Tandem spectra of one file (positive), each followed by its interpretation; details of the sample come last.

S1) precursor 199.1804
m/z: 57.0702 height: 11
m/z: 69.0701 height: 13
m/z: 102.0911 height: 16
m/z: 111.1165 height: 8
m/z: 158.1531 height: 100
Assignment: Small ions: 111.1165 C8H15+, 102.0911 C5H12NO+, 69.0701 C5H9+, 57.0702 C4H9+. Formula: undetermined. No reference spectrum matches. Elutes at 4.1 min.

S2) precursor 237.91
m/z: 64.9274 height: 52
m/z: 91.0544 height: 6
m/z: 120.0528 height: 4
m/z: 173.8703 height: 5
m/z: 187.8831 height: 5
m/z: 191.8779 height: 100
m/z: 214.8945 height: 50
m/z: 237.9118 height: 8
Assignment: Reads as inorganic or metal-containing ion. Elutes at 4.1 min.

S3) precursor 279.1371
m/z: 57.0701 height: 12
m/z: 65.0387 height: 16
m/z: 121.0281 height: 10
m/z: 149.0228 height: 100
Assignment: Small ions: 121.0281 C7H5O2+, 65.0387 C5H5+, 57.0701 C4H9+. Formula: undetermined. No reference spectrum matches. Elutes at 4.1 min.

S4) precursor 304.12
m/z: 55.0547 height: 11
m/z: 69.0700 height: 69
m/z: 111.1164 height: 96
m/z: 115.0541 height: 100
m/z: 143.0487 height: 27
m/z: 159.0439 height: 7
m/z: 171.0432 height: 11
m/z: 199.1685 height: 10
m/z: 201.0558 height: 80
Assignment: Small ions: 143.0487 C10H7O+, 115.0541 C9H7+, 111.1164 C8H15+, 69.0700 C5H9+, 55.0547 C4H7+. Formula: undetermined. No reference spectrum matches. Elutes at 4.1 min.

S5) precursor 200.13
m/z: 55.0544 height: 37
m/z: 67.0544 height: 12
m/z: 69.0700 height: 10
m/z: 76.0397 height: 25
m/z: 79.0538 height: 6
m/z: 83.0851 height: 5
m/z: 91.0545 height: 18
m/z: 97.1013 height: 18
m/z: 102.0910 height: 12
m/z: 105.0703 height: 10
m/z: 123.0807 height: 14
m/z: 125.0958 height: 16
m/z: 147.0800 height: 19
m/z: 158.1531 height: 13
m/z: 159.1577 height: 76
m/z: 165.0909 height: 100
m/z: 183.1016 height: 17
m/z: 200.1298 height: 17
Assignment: Small ions: 123.0807 C8H11O+, 97.1013 C7H13+, 76.0397 C2H6NO2+, 67.0544 C5H7+, 55.0544 C4H7+. Formula: undetermined. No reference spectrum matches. Elutes at 4.1 min.

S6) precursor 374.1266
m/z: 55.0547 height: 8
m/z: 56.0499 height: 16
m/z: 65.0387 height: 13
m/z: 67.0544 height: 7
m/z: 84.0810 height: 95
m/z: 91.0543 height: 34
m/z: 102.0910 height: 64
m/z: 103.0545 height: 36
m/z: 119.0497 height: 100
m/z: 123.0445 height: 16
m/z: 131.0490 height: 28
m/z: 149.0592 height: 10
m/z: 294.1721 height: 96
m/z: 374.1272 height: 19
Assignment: Small ions: 103.0545 C8H7+, 102.0910 C5H12NO+, 91.0543 C7H7+, 84.0810 C5H10N+, 56.0499 C3H6N+. Possible markers: 91.0543 (benzyl or tropylium), 84.0810 (lysine or pipecolate immonium). Formula: undetermined. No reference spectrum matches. Elutes at 4.1 min.

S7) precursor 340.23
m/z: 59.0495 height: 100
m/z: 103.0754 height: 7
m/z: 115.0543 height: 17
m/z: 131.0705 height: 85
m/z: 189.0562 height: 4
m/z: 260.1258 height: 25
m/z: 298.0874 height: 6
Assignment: Small ions: 131.0705 C6H11O3+, 115.0543 C9H7+, 103.0754 C5H11O2+, 59.0495 C3H7O+. Formula: undetermined. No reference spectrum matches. Elutes at 4.1 min.

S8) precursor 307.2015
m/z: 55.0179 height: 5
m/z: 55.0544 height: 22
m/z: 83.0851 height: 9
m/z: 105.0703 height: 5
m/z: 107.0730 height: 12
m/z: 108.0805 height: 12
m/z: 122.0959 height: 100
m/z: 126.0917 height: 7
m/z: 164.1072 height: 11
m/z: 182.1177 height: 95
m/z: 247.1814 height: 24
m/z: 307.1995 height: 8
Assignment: Small ions: 164.1072 C10H14NO+, 126.0917 C7H12NO+, 108.0805 C7H10N+, 83.0851 C6H11+, 55.0544 C4H7+. Formula: undetermined. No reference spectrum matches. Elutes at 4.1 min.

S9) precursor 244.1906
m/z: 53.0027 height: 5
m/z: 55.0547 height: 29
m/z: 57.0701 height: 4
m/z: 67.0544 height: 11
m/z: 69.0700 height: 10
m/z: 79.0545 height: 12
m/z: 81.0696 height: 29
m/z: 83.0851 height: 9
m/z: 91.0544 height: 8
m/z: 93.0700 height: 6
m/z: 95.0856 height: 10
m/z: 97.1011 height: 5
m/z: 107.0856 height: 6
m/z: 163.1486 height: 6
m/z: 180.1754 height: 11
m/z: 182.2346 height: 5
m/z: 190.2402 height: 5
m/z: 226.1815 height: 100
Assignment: Small ions: 95.0856 C7H11+, 81.0696 C6H9+, 69.0700 C5H9+, 67.0544 C5H7+, 55.0547 C4H7+. Formula: undetermined. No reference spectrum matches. Elutes at 4.1 min.

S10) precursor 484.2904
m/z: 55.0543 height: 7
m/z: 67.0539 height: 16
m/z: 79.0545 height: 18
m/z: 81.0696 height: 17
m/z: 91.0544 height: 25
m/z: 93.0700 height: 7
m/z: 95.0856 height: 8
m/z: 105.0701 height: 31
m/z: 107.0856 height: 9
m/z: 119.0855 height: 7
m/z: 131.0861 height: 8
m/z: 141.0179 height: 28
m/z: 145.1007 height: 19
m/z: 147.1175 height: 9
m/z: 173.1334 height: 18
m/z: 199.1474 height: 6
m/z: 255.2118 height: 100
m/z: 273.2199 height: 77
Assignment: Small ions: 145.1007 C11H13+, 105.0701 C8H9+, 91.0544 C7H7+, 81.0696 C6H9+, 79.0545 C6H7+. Possible markers: 91.0544 (benzyl or tropylium). Formula: undetermined. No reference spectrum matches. Elutes at 4.1 min.

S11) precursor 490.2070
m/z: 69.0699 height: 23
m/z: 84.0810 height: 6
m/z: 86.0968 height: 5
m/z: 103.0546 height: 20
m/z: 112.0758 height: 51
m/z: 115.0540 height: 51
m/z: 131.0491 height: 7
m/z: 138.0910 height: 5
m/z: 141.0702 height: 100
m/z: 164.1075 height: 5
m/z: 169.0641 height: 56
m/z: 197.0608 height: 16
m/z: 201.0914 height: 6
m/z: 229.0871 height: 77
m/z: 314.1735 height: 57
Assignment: Small ions: 141.0702 C11H9+, 115.0540 C9H7+, 112.0758 C6H10NO+, 103.0546 C8H7+, 69.0699 C5H9+. Formula: undetermined. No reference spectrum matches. Elutes at 4.1 min.

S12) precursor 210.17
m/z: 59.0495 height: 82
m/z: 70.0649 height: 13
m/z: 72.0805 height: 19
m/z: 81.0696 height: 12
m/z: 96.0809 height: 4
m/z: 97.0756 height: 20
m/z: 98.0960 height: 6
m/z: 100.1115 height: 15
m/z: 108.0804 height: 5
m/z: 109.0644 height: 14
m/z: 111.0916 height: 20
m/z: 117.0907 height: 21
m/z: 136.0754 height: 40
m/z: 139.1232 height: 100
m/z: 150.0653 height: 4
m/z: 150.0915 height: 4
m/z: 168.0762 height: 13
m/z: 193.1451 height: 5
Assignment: Small ions: 139.1232 C8H15N2+, 111.0916 C6H11N2+, 97.0756 C5H9N2+. Formula: undetermined. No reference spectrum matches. Elutes at 4.1 min.

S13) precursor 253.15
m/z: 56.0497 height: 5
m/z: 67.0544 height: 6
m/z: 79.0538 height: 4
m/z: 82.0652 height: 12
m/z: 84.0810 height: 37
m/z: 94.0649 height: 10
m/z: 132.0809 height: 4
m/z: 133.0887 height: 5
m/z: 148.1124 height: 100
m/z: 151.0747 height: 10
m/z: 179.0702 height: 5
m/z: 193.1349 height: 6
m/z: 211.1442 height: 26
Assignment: Small ions: 148.1124 C10H14N+, 84.0810 C5H10N+, 82.0652 C5H8N+, 56.0497 C3H6N+. Possible markers: 84.0810 (lysine or pipecolate immonium). Formula: undetermined. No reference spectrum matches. Elutes at 4.1 min.

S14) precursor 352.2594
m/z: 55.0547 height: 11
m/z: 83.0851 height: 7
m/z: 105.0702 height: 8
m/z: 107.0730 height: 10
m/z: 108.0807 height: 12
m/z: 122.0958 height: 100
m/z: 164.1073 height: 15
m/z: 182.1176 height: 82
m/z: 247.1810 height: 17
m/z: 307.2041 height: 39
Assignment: Small ions: 164.1073 C10H14NO+, 108.0807 C7H10N+, 105.0702 C8H9+, 83.0851 C6H11+, 55.0547 C4H7+. Formula: undetermined. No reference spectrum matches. Elutes at 4.2 min.

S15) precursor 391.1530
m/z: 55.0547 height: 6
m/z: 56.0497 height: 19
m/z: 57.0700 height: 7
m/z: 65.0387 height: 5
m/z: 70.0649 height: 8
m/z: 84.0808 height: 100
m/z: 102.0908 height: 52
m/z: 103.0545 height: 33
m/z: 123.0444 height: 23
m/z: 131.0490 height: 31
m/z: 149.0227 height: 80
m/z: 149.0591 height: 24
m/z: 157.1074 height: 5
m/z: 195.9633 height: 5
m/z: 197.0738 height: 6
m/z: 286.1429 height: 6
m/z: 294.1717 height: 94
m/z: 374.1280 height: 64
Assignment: Small ions: 123.0444 C7H7O2+, 103.0545 C8H7+, 84.0808 C5H10N+, 70.0649 C4H8N+, 56.0497 C3H6N+. Possible markers: 84.0808 (lysine or pipecolate immonium). Formula: undetermined. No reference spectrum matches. Elutes at 4.2 min.

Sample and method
Species: Homo sapiens
MS platform: Q Exactive
Study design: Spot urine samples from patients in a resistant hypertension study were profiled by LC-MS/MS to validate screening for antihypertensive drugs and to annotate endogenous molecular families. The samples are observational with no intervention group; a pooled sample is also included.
Run details: material: urine; clinical group: resistant hypertension patients; smoking: NonSmoker; extract: chloroform/methanol/water (1:3:1); method: pHILIC, Q Exactive, positive mode MS/MS
Title: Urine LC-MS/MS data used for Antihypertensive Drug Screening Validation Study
